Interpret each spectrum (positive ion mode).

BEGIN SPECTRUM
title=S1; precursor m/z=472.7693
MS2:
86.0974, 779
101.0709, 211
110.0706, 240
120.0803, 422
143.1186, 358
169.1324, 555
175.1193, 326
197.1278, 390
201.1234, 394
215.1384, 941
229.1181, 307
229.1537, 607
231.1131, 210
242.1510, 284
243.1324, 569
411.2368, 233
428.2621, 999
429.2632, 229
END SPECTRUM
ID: Low-mass fragments fit 143.1186 C7H15N2O+, 110.0706 C5H8N3+, 101.0709 C4H9N2O+. Commonly read as 110.0706 (histidine immonium), though other structures fit. No confident formula. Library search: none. Elutes at 3.4 min.

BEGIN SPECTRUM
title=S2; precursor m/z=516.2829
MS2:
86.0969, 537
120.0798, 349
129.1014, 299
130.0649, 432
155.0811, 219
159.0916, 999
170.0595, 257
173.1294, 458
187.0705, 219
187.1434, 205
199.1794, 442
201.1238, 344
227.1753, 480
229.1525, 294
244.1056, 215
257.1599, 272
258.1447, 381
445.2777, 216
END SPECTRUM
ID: Low-mass fragments fit 159.0916 C10H11N2+, 130.0649 C9H8N+, 86.0969 C5H12N+. Commonly read as 159.0916 (tryptophan immonium), 130.0649 (indole methylene), 86.0969 (leucine or isoleucine immonium), though other structures fit. No confident formula. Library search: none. Elutes at 3.4 min.

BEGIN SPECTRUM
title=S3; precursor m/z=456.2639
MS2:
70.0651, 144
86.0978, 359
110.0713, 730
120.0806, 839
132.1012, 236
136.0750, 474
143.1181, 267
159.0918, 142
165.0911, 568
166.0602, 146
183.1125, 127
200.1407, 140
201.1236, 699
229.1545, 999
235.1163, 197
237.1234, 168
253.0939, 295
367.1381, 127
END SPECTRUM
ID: Low-mass fragments fit 159.0918 C10H11N2+, 143.1181 C7H15N2O+, 70.0651 C4H8N+. Formula candidates: C21H38N5O4S+ 0.08. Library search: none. Elutes at 3.4 min.

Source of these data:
Organism or sample type: Mus musculus
Acquired on: impact
Method: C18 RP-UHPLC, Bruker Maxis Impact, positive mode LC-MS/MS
Keywords: GNPS, Metabolomics, mus musculus
Repository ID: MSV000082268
